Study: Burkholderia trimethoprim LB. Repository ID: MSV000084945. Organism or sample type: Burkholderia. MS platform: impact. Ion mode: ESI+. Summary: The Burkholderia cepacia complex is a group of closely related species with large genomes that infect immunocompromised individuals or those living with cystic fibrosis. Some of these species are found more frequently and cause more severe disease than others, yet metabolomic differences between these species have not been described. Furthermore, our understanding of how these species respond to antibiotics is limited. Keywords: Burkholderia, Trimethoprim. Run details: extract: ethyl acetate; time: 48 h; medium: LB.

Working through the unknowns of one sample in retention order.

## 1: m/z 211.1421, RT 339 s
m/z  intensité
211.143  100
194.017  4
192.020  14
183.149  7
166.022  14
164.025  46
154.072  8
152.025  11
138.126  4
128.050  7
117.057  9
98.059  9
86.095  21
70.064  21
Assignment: The ion is C11H19N2O2+.

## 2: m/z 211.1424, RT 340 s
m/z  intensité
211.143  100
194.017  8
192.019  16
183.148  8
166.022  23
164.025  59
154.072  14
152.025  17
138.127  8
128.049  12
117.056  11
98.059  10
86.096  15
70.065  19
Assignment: The ion is C11H19N2O2+.

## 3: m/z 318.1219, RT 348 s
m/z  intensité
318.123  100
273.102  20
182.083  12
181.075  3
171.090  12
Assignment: Best ion formula, uncertain: C19H16N3O2+. A better scan would help confirm this.
Peak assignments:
  318.123 C19H16N3O2+ (precursor)
  273.102 C18H13N2O+ loss of CH3NO
  181.075 C12H9N2+ loss of C7H7NO2
  171.090 C11H11N2+ loss of C8H5NO2
